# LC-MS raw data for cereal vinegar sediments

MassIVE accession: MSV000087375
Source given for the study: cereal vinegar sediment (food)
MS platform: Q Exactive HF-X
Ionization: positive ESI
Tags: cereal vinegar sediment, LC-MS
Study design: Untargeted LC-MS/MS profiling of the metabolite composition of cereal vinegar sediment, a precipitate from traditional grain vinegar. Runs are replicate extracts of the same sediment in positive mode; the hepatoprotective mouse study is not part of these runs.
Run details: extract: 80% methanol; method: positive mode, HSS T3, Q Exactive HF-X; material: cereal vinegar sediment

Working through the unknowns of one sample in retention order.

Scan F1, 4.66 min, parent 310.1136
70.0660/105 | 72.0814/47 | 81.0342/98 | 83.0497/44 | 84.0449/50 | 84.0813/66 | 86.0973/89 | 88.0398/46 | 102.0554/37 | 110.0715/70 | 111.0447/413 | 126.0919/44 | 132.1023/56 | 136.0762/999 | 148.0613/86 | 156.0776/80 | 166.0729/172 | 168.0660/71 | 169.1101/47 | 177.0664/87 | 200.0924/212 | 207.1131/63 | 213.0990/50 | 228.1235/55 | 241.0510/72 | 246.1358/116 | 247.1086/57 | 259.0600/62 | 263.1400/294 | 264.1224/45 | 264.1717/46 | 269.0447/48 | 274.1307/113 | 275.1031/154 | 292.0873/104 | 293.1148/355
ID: By mass alone: 166.0729 C6H8N5O+, 156.0776 C6H10N3O2+, 148.0613 C5H10NO4+, 132.1023 C6H14NO2+, 111.0447 C6H7O2+, 110.0715 C5H8N3+, 86.0973 C5H12N+, 84.0813 C5H10N+, 84.0449 C4H6NO+, 81.0342 C5H5O+, 70.0660 C4H8N+.

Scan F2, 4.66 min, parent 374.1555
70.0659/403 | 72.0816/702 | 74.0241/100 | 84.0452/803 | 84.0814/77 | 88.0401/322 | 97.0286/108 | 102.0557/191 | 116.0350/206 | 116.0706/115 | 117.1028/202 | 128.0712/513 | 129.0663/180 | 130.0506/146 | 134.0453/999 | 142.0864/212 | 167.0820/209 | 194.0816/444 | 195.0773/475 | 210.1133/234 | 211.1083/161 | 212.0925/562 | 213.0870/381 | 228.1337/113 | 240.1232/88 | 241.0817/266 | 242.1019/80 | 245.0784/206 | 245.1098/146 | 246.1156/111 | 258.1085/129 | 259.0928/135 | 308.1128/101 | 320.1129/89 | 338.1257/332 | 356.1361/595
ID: Tentative composition C15H24N3O8+. (p = 0.56).
Annotated peaks: 70.0659 C4H8N+ | 72.0816 C4H10N+ | 74.0241 C2H4NO2+ | 84.0452 C4H6NO+ | 84.0814 C5H10N+ | 88.0401 C3H6NO2+ | 97.0286 C5H5O2+ | 102.0557 C4H8NO2+ | 116.0350 C4H6NO3+ | 116.0706 C5H10NO2+ | 117.1028 C5H13N2O+ | 128.0712 C6H10NO2+ | 129.0663 C5H9N2O2+ | 130.0506 C5H8NO3+ | 134.0453 C4H8NO4+ | 142.0864 C7H12NO2+ | 167.0820 C8H11N2O2+ | 194.0816 C10H12NO3+ | 195.0773 C9H11N2O3+ | 210.1133 C11H16NO3+ | 211.1083 C10H15N2O3+ | 212.0925 C10H14NO4+ | 213.0870 C9H13N2O4+ | 240.1232 C12H18NO4+ | 245.0784 C9H13N2O6+ | 259.0928 C10H15N2O6+

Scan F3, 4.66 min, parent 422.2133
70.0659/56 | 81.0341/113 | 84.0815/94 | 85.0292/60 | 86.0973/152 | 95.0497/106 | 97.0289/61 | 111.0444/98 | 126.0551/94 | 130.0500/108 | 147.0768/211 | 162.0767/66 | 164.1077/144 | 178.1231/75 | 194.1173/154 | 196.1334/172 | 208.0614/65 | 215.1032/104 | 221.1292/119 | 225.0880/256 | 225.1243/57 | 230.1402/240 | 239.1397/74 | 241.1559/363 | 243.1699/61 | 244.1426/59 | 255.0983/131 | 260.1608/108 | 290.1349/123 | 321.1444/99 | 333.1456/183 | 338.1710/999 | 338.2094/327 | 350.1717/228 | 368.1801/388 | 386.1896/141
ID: C17H32N3O9+; most likely C17H31N3O9 as [M+H]+. No structure assigned. (p = 0.82).
Annotated peaks: 70.0659 C4H8N+ | 81.0341 C5H5O+ | 84.0815 C5H10N+ | 85.0292 C4H5O2+ | 86.0973 C5H12N+ | 95.0497 C6H7O+ | 97.0289 C5H5O2+ | 111.0444 C6H7O2+ | 126.0551 C6H8NO2+ | 130.0500 C5H8NO3+ | 147.0768 C5H11N2O3+ | 162.0767 C6H12NO4+ | 164.1077 C10H14NO+ | 178.1231 C11H16NO+ | 196.1334 C11H18NO2+ | 208.0614 C10H10NO4+ | 215.1032 C9H15N2O4+ | 221.1292 C12H17N2O2+ | 225.0880 C10H13N2O4+ | 225.1243 C11H17N2O3+ | 230.1402 C11H20NO4+ | 239.1397 C12H19N2O3+ | 241.1559 C12H21N2O3+ | 260.1608 C11H22N3O4+ | 333.1456 C17H21N2O5+ | 350.1717 C17H24N3O5+

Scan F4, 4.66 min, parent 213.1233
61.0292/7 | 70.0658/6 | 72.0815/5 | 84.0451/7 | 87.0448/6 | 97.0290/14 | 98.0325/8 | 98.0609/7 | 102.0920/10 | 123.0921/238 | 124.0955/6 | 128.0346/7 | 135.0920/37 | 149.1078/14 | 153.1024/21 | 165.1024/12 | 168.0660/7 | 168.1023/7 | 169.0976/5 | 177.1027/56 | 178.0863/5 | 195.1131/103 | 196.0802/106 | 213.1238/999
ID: C10H17N2O3+; most likely C10H16N2O3 as [M+H]+. No structure assigned. (p = 0.84).
Annotated peaks: 97.0290 C5H5O2+ | 102.0920 C5H12NO+ | 123.0921 C7H11N2+ | 135.0920 C8H11N2+ | 149.1078 C9H13N2+ | 153.1024 C8H13N2O+ | 165.1024 C9H13N2O+ | 177.1027 C10H13N2O+ | 195.1131 C10H15N2O2+ | 213.1238 precursor

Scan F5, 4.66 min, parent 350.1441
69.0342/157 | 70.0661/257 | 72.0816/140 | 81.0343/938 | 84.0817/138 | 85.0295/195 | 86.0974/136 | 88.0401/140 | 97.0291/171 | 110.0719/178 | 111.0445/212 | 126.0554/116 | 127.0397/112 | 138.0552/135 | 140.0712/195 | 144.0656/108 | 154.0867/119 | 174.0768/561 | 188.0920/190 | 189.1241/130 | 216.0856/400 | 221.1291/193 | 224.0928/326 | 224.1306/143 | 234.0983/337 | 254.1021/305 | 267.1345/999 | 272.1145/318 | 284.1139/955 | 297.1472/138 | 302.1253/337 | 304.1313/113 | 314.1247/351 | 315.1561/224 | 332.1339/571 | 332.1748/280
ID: Neutral losses: 2 H2O to 314.1247, C6H10O5 to 188.0920. By mass alone: 174.0768 C7H12NO4+, 154.0867 C8H12NO2+, 144.0656 C6H10NO3+, 140.0712 C7H10NO2+, 138.0552 C7H8NO2+, 127.0397 C6H7O3+, 126.0554 C6H8NO2+, 111.0445 C6H7O2+, 110.0719 C5H8N3+, 97.0291 C5H5O2+, 88.0401 C3H6NO2+, 86.0974 C5H12N+, 84.0817 C5H10N+, 81.0343 C5H5O+, 72.0816 C4H10N+, 69.0342 C4H5O+. Commonly read as 110.0719 (histidine immonium), though other structures fit.

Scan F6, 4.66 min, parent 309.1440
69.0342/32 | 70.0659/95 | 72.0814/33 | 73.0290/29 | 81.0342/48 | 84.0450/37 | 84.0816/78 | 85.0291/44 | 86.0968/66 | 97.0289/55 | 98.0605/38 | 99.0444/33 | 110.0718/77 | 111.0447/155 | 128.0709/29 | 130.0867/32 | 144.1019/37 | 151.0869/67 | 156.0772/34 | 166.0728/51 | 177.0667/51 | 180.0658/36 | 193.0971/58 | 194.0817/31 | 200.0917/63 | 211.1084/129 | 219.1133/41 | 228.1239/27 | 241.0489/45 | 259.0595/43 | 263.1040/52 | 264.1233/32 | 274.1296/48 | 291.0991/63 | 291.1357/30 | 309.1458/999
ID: Tentative composition C15H21N2O5+. The call may need more than this one scan. (p = 0.69).
Annotated peaks: 69.0342 C4H5O+ | 70.0659 C4H8N+ | 72.0814 C4H10N+ | 73.0290 C3H5O2+ | 81.0342 C5H5O+ | 84.0450 C4H6NO+ | 84.0816 C5H10N+ | 85.0291 C4H5O2+ | 86.0968 C5H12N+ | 97.0289 C5H5O2+ | 98.0605 C5H8NO+ | 99.0444 C5H7O2+ | 111.0447 C6H7O2+ | 128.0709 C6H10NO2+ | 130.0867 C6H12NO2+ | 144.1019 C7H14NO2+ | 151.0869 C8H11N2O+ | 177.0667 C9H9N2O2+ | 180.0658 C9H10NO3+ | 193.0971 C10H13N2O2+ | 194.0817 C10H12NO3+ | 200.0917 C9H14NO4+ | 211.1084 C10H15N2O3+ | 219.1133 C12H15N2O2+ | 228.1239 C11H18NO4+ | 263.1040 C13H15N2O4+ | 264.1233 C14H18NO4+ | 291.1357 C15H19N2O4+ | 309.1458 precursor

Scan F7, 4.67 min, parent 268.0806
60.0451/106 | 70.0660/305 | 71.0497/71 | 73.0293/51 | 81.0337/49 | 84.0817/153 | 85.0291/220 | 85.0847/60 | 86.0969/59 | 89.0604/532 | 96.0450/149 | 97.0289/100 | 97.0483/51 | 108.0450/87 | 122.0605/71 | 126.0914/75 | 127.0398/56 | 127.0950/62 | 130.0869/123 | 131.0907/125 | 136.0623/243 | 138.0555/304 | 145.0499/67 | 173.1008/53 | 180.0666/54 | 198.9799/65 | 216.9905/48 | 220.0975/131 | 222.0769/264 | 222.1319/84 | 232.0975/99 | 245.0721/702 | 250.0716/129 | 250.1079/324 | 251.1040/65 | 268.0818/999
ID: Neutral losses: H2O to 250.0716, CH2O2 to 222.0769. By mass alone: 138.0555 C7H8NO2+, 136.0623 C5H6N5+, 130.0869 C6H12NO2+, 127.0398 C6H7O3+, 122.0605 C7H8NO+, 108.0450 C6H6NO+, 97.0289 C5H5O2+, 96.0450 C5H6NO+, 89.0604 C4H9O2+, 86.0969 C5H12N+, 85.0291 C4H5O2+, 84.0817 C5H10N+, 81.0337 C5H5O+, 73.0293 C3H5O2+, 71.0497 C4H7O+, 70.0660 C4H8N+, 60.0451 C2H6NO+. Commonly read as 136.0623 (protonated adenine), 89.0604 (polyethylene glycol unit), 84.0817 (lysine or pipecolate immonium), though other structures fit.

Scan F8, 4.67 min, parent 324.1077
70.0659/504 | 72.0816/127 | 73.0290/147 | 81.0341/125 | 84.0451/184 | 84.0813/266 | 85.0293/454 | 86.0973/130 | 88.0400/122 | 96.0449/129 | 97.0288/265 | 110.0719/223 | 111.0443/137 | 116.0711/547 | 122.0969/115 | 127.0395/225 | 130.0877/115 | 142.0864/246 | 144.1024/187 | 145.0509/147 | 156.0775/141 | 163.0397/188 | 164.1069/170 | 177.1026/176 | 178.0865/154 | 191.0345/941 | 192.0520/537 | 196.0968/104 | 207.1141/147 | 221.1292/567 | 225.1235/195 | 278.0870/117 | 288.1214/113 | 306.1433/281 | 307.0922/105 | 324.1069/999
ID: By mass alone: 156.0775 C6H10N3O2+, 144.1024 C7H14NO2+, 127.0395 C6H7O3+, 122.0969 C8H12N+, 116.0711 C5H10NO2+, 111.0443 C6H7O2+, 110.0719 C5H8N3+, 97.0288 C5H5O2+, 96.0449 C5H6NO+, 88.0400 C3H6NO2+, 86.0973 C5H12N+, 85.0293 C4H5O2+, 84.0813 C5H10N+, 84.0451 C4H6NO+, 81.0341 C5H5O+, 73.0290 C3H5O2+, 72.0816 C4H10N+, 70.0659 C4H8N+. Commonly read as 110.0719 (histidine immonium), 84.0813 (lysine or pipecolate immonium), 84.0451 (glutamate or glutamine fragment), though other structures fit.

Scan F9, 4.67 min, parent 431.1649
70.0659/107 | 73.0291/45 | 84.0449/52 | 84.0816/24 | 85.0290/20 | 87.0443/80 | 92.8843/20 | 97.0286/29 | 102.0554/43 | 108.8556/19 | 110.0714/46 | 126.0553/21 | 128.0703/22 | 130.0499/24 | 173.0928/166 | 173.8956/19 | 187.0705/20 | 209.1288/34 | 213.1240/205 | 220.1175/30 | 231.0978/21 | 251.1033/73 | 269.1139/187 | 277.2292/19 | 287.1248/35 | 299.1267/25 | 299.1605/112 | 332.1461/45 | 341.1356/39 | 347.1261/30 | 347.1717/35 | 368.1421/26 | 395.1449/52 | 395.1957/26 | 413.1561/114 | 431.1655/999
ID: Formula candidates: C18H27N2O10+ (84% of fragment height). Top candidate: [M+H]+ of C18H26N2O10. If C18H27N2O10+: assigned ions: 413.1561 C18H25N2O9+, 347.1717 C16H27O8+, 347.1261 C17H19N2O6+, 341.1356 C15H21N2O7+, 299.1605 C14H23N2O5+, 287.1248 C12H19N2O6+, 269.1139 C12H17N2O5+, 251.1033 C12H15N2O4+, 231.0978 C9H15N2O5+, 213.1240 C10H17N2O3+, 209.1288 C11H17N2O2+, 173.0928 C7H13N2O3+, 130.0499 C5H8NO3+, 128.0703 C6H10NO2+, 126.0553 C6H8NO2+, 102.0554 C4H8NO2+, 97.0286 C5H5O2+, 87.0443 C4H7O2+, 85.0290 C4H5O2+, 84.0816 C5H10N+, 84.0449 C4H6NO+, 73.0291 C3H5O2+, 70.0659 C4H8N+. Neutral losses: H2O to 413.1561, 2 H2O to 395.1449, C6H10O5 to 269.1139, C6H12O6 to 251.1033.

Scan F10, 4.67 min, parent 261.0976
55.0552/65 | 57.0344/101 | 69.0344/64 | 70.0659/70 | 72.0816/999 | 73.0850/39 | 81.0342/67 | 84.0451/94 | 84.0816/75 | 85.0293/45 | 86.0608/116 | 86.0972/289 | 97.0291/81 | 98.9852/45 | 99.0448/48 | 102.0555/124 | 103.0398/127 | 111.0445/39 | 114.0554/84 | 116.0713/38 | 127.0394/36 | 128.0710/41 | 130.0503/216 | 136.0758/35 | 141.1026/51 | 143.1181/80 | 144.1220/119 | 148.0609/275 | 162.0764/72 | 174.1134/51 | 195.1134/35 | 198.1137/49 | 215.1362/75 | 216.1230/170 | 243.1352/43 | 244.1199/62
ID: By mass alone: 141.1026 C7H13N2O+, 130.0503 C5H8NO3+, 114.0554 C5H8NO2+, 103.0398 C4H7O3+, 102.0555 C4H8NO2+, 97.0291 C5H5O2+, 86.0972 C5H12N+, 86.0608 C4H8NO+, 84.0816 C5H10N+, 84.0451 C4H6NO+, 81.0342 C5H5O+, 72.0816 C4H10N+, 70.0659 C4H8N+. Commonly read as 86.0972 (leucine or isoleucine immonium), though other structures fit.

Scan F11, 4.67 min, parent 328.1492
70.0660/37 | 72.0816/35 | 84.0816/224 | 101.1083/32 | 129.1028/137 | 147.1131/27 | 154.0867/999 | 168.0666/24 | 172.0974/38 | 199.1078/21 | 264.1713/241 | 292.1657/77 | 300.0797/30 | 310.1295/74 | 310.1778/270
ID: Tentative composition C12H23N3NaO6+. This ion alone may not settle the call. (p = 0.69).
Annotated peaks: 84.0816 C5H10N+ | 129.1028 C6H13N2O+ | 154.0867 C8H12NO2+

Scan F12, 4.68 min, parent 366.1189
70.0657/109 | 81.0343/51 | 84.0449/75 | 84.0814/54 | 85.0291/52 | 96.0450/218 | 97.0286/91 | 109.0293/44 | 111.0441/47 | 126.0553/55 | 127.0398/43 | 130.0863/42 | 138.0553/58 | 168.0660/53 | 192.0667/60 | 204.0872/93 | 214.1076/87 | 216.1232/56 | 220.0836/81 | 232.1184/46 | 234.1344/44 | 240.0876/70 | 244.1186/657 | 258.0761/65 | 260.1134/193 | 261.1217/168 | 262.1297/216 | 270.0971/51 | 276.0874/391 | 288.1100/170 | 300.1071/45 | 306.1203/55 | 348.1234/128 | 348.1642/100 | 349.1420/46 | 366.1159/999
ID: Formula candidates: C17H20NO8+ (80% of fragment height). By mass alone: 168.0660 C8H10NO3+, 138.0553 C7H8NO2+, 127.0398 C6H7O3+, 126.0553 C6H8NO2+, 109.0293 C6H5O2+, 97.0286 C5H5O2+, 96.0450 C5H6NO+, 85.0291 C4H5O2+, 84.0814 C5H10N+, 84.0449 C4H6NO+, 81.0343 C5H5O+, 70.0657 C4H8N+. Commonly read as 70.0657 (proline immonium), though other structures fit.

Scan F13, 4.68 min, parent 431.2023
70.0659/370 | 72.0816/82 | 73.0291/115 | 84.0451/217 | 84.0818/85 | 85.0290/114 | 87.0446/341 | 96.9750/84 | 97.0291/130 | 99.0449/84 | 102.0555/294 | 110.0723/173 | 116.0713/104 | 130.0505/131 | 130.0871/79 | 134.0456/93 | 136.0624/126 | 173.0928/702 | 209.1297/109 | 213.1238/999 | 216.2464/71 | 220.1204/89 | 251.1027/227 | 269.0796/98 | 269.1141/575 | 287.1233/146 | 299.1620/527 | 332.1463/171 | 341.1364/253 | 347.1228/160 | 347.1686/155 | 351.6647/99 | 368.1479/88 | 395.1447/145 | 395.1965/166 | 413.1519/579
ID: Neutral losses: C5H8O4 to 299.1620. By mass alone: 173.0928 C7H13N2O3+, 136.0624 C5H6N5+, 130.0871 C6H12NO2+, 130.0505 C5H8NO3+, 116.0713 C5H10NO2+, 102.0555 C4H8NO2+, 99.0449 C5H7O2+, 97.0291 C5H5O2+, 87.0446 C4H7O2+, 85.0290 C4H5O2+, 84.0451 C4H6NO+, 73.0291 C3H5O2+, 72.0816 C4H10N+, 70.0659 C4H8N+. Commonly read as 84.0451 (glutamate or glutamine fragment), 70.0659 (proline immonium), though other structures fit.

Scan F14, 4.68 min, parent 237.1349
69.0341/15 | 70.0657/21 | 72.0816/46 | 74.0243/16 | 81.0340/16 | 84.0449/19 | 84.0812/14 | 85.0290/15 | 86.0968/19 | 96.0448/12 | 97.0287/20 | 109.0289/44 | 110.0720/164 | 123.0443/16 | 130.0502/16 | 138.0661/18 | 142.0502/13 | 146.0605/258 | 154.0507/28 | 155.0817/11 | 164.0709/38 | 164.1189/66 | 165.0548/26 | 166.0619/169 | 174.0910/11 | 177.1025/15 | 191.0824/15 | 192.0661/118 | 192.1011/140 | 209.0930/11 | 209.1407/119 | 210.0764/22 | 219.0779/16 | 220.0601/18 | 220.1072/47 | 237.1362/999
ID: Tentative composition C11H17N4O2+. (p = 0.53).
Annotated peaks: 69.0341 C4H5O+ | 70.0657 C4H8N+ | 72.0816 C4H10N+ | 74.0243 C2H4NO2+ | 81.0340 C5H5O+ | 84.0449 C4H6NO+ | 84.0812 C5H10N+ | 85.0290 C4H5O2+ | 86.0968 C5H12N+ | 96.0448 C5H6NO+ | 97.0287 C5H5O2+ | 109.0289 C6H5O2+ | 110.0720 C5H8N3+ | 123.0443 C7H7O2+ | 138.0661 C6H8N3O+ | 146.0605 C9H8NO+ | 155.0817 C7H11N2O2+ | 164.0709 C9H10NO2+ | 164.1189 C9H14N3+ | 165.0548 C7H7N3O2+• | 166.0619 C7H8N3O2+ | 177.1025 C10H13N2O+ | 191.0824 C10H11N2O2+ | 192.1011 C9H12N4O+• | 209.1407 C10H17N4O+ | 237.1362 precursor

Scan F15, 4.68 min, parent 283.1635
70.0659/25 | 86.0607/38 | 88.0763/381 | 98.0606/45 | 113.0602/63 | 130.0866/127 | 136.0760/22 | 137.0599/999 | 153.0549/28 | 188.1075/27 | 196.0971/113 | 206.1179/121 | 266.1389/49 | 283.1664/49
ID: By mass alone: 130.0866 C6H12NO2+, 113.0602 C6H9O2+, 88.0763 C4H10NO+.
